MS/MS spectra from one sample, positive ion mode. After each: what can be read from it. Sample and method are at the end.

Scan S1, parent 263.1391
263.140:999[C14H19N2O3+ (precursor)] 246.113:19[C14H16NO3+] 245.128:34[C14H17N2O2+] 231.149:38 219.151:24 218.118:17[C13H16NO2+] 217.121:33 217.085:21[C13H13O3+] 204.102:31[C12H14NO2+] 203.105:30 203.034:25 199.112:23 189.090:19[C12H13O2+] 185.095:17[C13H13O+] 175.112:21[C12H15O+] 171.117:20[C13H15+] 161.096:18[C11H13O+] 157.101:29[C12H13+] 152.071:121[C8H10NO2+] 147.081:17[C10H11O+] 145.101:25[C11H13+] 143.086:22[C11H11+] 135.081:18[C9H11O+] 131.086:20[C10H11+] 125.084:24 124.076:54[C7H10NO+] 119.086:22[C9H11+] 110.060:48[C6H8NO+] 109.065:19[C7H9O+] 107.086:19[C8H11+] 105.070:22[C8H9+] 96.081:23[C6H10N+] 93.070:17[C7H9+] 91.054:17[C7H7+] 81.070:27[C6H9+] 79.054:21[C6H7+]
ID: Tentative composition C14H19N2O3+. A better scan would help confirm this. Retention time: 280 s.

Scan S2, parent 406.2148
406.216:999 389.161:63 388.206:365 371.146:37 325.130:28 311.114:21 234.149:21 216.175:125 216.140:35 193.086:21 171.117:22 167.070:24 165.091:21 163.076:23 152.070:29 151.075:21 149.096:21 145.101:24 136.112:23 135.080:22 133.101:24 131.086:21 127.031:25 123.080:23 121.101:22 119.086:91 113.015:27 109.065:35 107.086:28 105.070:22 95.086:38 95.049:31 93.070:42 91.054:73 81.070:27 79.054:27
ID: The ion is C23H33ClNO3+. A better scan would help confirm this. Retention time: 325 s.

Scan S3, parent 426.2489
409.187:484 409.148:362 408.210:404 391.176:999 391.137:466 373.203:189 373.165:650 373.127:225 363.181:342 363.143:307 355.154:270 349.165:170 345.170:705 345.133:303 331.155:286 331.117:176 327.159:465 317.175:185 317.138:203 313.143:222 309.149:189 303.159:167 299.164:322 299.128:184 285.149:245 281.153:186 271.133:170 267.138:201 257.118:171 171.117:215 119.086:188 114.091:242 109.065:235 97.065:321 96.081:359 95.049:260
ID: Tentative composition C22H36NO7+. Much of the strong signal is not assigned to this ion. Retention time: 359 s.

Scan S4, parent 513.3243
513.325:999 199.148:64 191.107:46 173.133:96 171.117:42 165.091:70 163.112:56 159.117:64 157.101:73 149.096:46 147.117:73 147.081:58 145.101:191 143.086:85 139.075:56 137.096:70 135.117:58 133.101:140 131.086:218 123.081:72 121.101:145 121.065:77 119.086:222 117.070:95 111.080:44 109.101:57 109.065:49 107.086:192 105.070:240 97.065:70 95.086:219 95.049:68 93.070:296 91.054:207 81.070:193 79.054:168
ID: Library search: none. Candidate ion formulas, none certain: C28H49O6S+, score 0.81. If right, neutral C28H48O6S, [M+H]+. Under C28H49O6S+: peaks explained: 199.148 C15H19+, 191.107 C12H15O2+, 173.133 C13H17+, 171.117 C13H15+, 165.091 C10H13O2+, 163.112 C11H15O+, 159.117 C12H15+, 157.101 C12H13+, 149.096 C10H13O+, 147.117 C11H15+, 147.081 C10H11O+, 145.101 C11H13+, 143.086 C11H11+, 139.075 C8H11O2+, 137.096 C9H13O+, 135.117 C10H15+, 133.101 C10H13+, 131.086 C10H11+, 123.081 C8H11O+, 121.101 C9H13+, 121.065 C8H9O+, 119.086 C9H11+, 117.070 C9H9+, 111.080 C7H11O+, 109.101 C8H13+, 109.065 C7H9O+, 107.086 C8H11+, 105.070 C8H9+, 97.065 C6H9O+, 95.086 C7H11+, 95.049 C6H7O+, 93.070 C7H9+, 91.054 C7H7+, 81.070 C6H9+, 79.054 C6H7+. Retention time: 361 s.

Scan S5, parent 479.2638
461.257:616 443.248:281 425.237:191 273.112:156[C16H17O4+] 255.101:300[C16H15O3+] 229.122:149[C15H17O2+] 227.107:393[C15H15O2+] 217.086:278[C13H13O3+] 213.092:122[C14H13O2+] 211.112:145[C15H15O+] 209.097:170[C15H13O+] 201.128:139[C14H17O+] 199.112:248[C14H15O+] 185.096:180[C13H13O+] 183.117:157[C14H15+] 173.096:306[C12H13O+] 171.116:152[C13H15+] 161.096:149[C11H13O+] 159.081:170[C11H11O+] 157.101:134[C12H13+] 155.107:999[C9H15O2+] 149.096:131[C10H13O+] 145.101:186[C11H13+] 137.096:475[C9H13O+] 135.117:195[C10H15+] 133.101:184[C10H13+] 121.101:125[C9H13+] 119.086:192[C9H11+] 113.096:307[C7H13O+] 109.101:165[C8H13+] 109.065:134[C7H9O+] 107.086:173[C8H11+] 97.065:308[C6H9O+] 95.086:279[C7H11+] 95.049:151[C6H7O+] 93.070:149[C7H9+]
ID: C26H39O8+; most likely C26H38O8 as [M+H]+. No structure assigned. Retention time: 364 s.

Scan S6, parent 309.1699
309.170:902[C17H25O5+ (precursor)] 291.196:787 291.160:999[C17H23O4+] 273.185:465 273.149:600[C17H21O3+] 263.164:435[C16H23O3+] 245.154:928[C16H21O2+] 235.133:453[C14H19O3+] 231.138:688[C15H19O2+] 217.123:591[C14H17O2+] 207.138:582[C13H19O2+] 203.143:439[C14H19O+] 203.107:561[C13H15O2+] 189.127:716[C13H17O+] 189.091:480[C12H13O2+] 177.091:485[C11H13O2+] 175.112:509[C12H15O+] 171.117:558[C13H15+] 161.096:570[C11H13O+] 159.117:574[C12H15+] 157.101:495[C12H13+] 151.076:670[C9H11O2+] 149.096:494[C10H13O+] 147.117:441[C11H15+] 145.101:620[C11H13+] 135.080:451[C9H11O+] 133.101:474[C10H13+] 131.086:440[C10H11+] 121.101:514[C9H13+] 119.086:582[C9H11+] 109.065:485[C7H9O+] 107.086:645[C8H11+] 105.070:475[C8H9+] 95.086:570[C7H11+] 93.070:476[C7H9+] 81.070:445[C6H9+]
ID: C17H25O5+; most likely C17H24O5 as [M+H]+. No structure assigned. Retention time: 444 s.

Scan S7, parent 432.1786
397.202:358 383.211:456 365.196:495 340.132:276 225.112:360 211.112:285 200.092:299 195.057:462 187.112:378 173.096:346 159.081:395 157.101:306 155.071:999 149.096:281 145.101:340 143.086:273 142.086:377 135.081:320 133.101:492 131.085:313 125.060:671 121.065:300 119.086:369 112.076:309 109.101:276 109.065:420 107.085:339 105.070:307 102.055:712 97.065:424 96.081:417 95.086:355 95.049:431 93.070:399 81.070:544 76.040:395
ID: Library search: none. Candidate ion formulas, none certain: C19H31NO8P+, score 0.84; C20H31ClNO7+, score 0.08. Under C19H31NO8P+: main product ions: 340.132 C16H23NO5P+, 225.112 C12H17O4+, 211.112 C15H15O+, 200.092 C9H14NO4+, 187.112 C13H15O+, 173.096 C12H13O+, 159.081 C11H11O+, 157.101 C12H13+, 155.071 C8H11O3+, 149.096 C10H13O+, 145.101 C11H13+, 143.086 C11H11+, 142.086 C7H12NO2+, 135.081 C9H11O+, 133.101 C10H13+, 131.085 C10H11+, 125.060 C7H9O2+, 121.065 C8H9O+, 119.086 C9H11+, 112.076 C6H10NO+, 109.101 C8H13+, 109.065 C7H9O+, 107.085 C8H11+, 105.070 C8H9+, 102.055 C4H8NO2+, 97.065 C6H9O+, 96.081 C6H10N+, 95.086 C7H11+, 95.049 C6H7O+, 93.070 C7H9+, 81.070 C6H9+, 76.040 C2H6NO2+. Retention time: 479 s.

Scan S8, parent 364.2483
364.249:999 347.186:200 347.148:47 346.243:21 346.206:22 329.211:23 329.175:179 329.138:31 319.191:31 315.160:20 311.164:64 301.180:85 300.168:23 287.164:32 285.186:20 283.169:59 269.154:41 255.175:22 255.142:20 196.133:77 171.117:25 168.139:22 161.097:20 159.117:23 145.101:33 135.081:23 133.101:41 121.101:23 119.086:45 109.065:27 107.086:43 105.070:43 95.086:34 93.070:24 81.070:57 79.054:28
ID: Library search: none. Formula: undetermined. Losses from the precursor: H2O + NH3 to 329.211, C2H7N to 319.191. Fragments with one fitting formula: 171.117 C13H15+, 168.139 C10H18NO+, 159.117 C12H15+, 145.101 C11H13+, 135.081 C9H11O+, 133.101 C10H13+, 121.101 C9H13+, 119.086 C9H11+, 109.065 C7H9O+, 107.086 C8H11+, 105.070 C8H9+, 95.086 C7H11+, 93.070 C7H9+, 81.070 C6H9+, 79.054 C6H7+. Retention time: 501 s.

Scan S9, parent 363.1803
363.179:999[C20H27O6+ (precursor)] 345.207:447 345.169:452[C20H25O5+] 328.162:218 327.195:246 327.159:264[C20H23O4+] 317.175:257[C19H25O4+] 299.165:286[C19H23O3+] 285.149:293[C18H21O3+] 271.169:240[C18H23O2+] 257.154:265[C17H21O2+] 225.128:226[C16H17O+] 187.112:251[C13H15O+] 175.112:250[C12H15O+] 173.096:242[C12H13O+] 171.117:287[C13H15+] 161.096:284[C11H13O+] 159.117:348[C12H15+] 157.101:351[C12H13+] 149.096:243[C10H13O+] 147.117:244[C11H15+] 145.101:304[C11H13+] 135.081:269[C9H11O+] 133.101:304[C10H13+] 131.086:253[C10H11+] 123.081:264[C8H11O+] 121.101:327[C9H13+] 119.086:347[C9H11+] 109.101:268[C8H13+] 109.065:285[C7H9O+] 107.086:352[C8H11+] 105.070:279[C8H9+] 95.086:343[C7H11+] 95.049:238[C6H7O+] 93.070:310[C7H9+] 81.070:275[C6H9+]
ID: C20H27O6+; most likely C20H26O6 as [M+H]+. No structure assigned. Retention time: 511 s.

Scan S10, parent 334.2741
334.275:999[C21H36NO2+ (precursor)] 317.175:141 317.139:32 316.197:81 299.164:106 298.187:42 281.153:33 271.170:92 249.149:27 239.144:34 222.149:91[C13H20NO2+] 217.122:31 211.149:42 209.133:30 189.127:30[C13H17O+] 185.133:28 171.116:29[C13H15+] 161.097:33[C11H13O+] 159.116:30[C12H15+] 157.101:26[C12H13+] 145.101:34[C11H13+] 143.086:26[C11H11+] 135.080:60[C9H11O+] 133.101:46[C10H13+] 121.101:34[C9H13+] 119.086:42[C9H11+] 111.080:27[C7H11O+] 109.065:30[C7H9O+] 107.085:47[C8H11+] 99.044:27[C5H7O2+] 95.086:35[C7H11+] 95.049:27[C6H7O+] 93.070:36[C7H9+] 88.076:32[C4H10NO+] 85.065:38[C5H9O+] 81.070:36[C6H9+]
ID: C21H36NO2+; most likely C21H35NO2 as [M+H]+. No structure assigned. Class: Benzene and substituted derivatives. A better scan would help confirm this. Retention time: 515 s.

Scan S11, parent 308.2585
291.186:53 291.149:158 290.274:59 290.238:170 290.171:45 273.175:90 273.140:104 255.131:36 246.186:37 245.146:83 231.132:62 227.137:40 215.138:113 187.144:28 185.129:28 182.151:316 171.114:33 164.141:49 159.115:34 145.101:39 140.107:28 138.128:60[C9H16N+] 133.100:27 124.112:37 121.101:32 119.086:42[C9H11+] 111.044:34 109.101:28 107.085:38 105.070:29 101.060:53[C5H9O2+] 98.096:35 95.086:30 93.070:33 84.081:999[C5H10N+] 81.070:38
ID: C19H34NO2+; most likely C19H33NO2 as [M+H]+. No structure assigned. Retention time: 516 s.

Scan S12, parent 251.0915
219.065:999[C12H11O4+] 151.075:997[C9H11O2+]
ID: Tentatively Dimethyl (p-methoxybenzylidene)malonate, COC(=O)C(=Cc1ccc(OC)cc1)C(=O)OC or a related isomer (C13H14O5, [M+H]+). Retention time: 536 s.
Chance of each structure for C13H14O5 [M+H]+: Dimethyl (p-methoxybenzylidene)malonate, COC(=O)C(=Cc1ccc(OC)cc1)C(=O)OC, p=30% | none of these, p=70%

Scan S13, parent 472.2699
256.170:297[C17H22NO+] 239.143:999[C17H19O+] 224.120:191[C16H16O+•] 221.133:241[C17H17+] 211.148:681[C16H19+] 199.111:100[C14H15O+] 197.133:316[C15H17+] 196.125:151[C15H16+•] 195.117:201[C15H15+] 189.128:228[C13H17O+] 183.117:130[C14H15+] 171.117:130[C13H15+] 169.101:261[C13H13+] 163.076:96[C10H11O2+] 161.096:165[C11H13O+] 159.117:109[C12H15+] 157.101:384[C12H13+] 155.086:117[C12H11+] 147.081:131[C10H11O+] 145.101:114[C11H13+] 143.086:529[C11H11+] 135.081:144[C9H11O+] 133.101:124[C10H13+] 123.081:119[C8H11O+] 121.101:102[C9H13+] 121.065:195[C8H9O+] 119.086:210[C9H11+] 109.065:95[C7H9O+] 107.086:149[C8H11+] 97.065:97[C6H9O+] 95.086:135[C7H11+] 95.049:343[C6H7O+] 93.070:171[C7H9+] 83.049:100[C5H7O+] 81.070:125[C6H9+] 81.034:93[C5H5O+]
ID: Tentative composition C27H38NO6+. Retention time: 546 s.

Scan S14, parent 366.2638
349.202:661 349.163:275 331.191:752 317.175:238 313.180:334 303.195:258[C19H27O3+] 289.180:202[C18H25O3+] 285.185:352[C19H25O2+] 271.169:268[C18H23O2+] 235.169:236[C15H23O2+] 226.144:523[C12H20NO3+] 217.159:343[C15H21O+] 189.164:269[C14H21+] 179.143:208[C12H19O+] 177.128:264[C12H17O+] 171.117:222[C13H15+] 161.133:659[C12H17+] 159.117:284[C12H15+] 157.101:257[C12H13+] 147.117:316[C11H15+] 145.101:250[C11H13+] 135.117:225[C10H15+] 133.101:454[C10H13+] 132.102:804[C6H14NO2+] 123.117:477[C9H15+] 121.101:476[C9H13+] 119.086:489[C9H11+] 109.101:356[C8H13+] 107.086:621[C8H11+] 105.070:271[C8H9+] 95.086:415[C7H11+] 95.049:246[C6H7O+] 93.070:394[C7H9+] 86.097:999[C5H12N+] 85.065:259[C5H9O+] 81.070:371[C6H9+]
ID: C21H36NO4+; most likely C21H35NO4 as [M+H]+. No structure assigned. Retention time: 555 s.

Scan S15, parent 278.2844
278.284:999[C19H36N+ (precursor)] 261.150:5 260.202:8 260.171:7 246.149:20 243.138:5 229.143:16 218.154:11 201.091:6 197.117:8 179.107:6 165.091:12 147.080:9 140.071:17 137.096:9 121.101:6 119.086:11[C9H11+] 109.101:13[C8H13+] 107.086:7[C8H11+] 105.070:6 95.086:16[C7H11+] 93.070:6 84.081:152[C5H10N+] 81.070:16[C6H9+]
ID: C19H36N+; most likely C19H35N as [M+H]+. No structure assigned. Retention time: 562 s.

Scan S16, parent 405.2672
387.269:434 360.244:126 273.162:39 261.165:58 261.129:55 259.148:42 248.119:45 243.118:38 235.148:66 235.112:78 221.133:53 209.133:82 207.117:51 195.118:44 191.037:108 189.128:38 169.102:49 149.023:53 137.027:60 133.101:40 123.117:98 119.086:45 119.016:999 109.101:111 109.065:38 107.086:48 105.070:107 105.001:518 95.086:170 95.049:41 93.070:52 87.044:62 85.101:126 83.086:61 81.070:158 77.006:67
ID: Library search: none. Formula: undetermined. Fragments with one fitting formula: 123.117 C9H15+, 109.101 C8H13+, 105.070 C8H9+, 95.086 C7H11+, 93.070 C7H9+, 87.044 C4H7O2+, 85.101 C6H13+, 83.086 C6H11+, 81.070 C6H9+. Retention time: 675 s.

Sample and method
Source given for the study: environmental samples
MS platform: Q Exactive
Study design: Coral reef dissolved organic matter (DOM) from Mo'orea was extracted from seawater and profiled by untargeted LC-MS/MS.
Setting: coral reef, Mo'orea
Material: seawater DOM (PPL extract)
Method: Q Exactive LC-MS/MS, PPL extract
Title: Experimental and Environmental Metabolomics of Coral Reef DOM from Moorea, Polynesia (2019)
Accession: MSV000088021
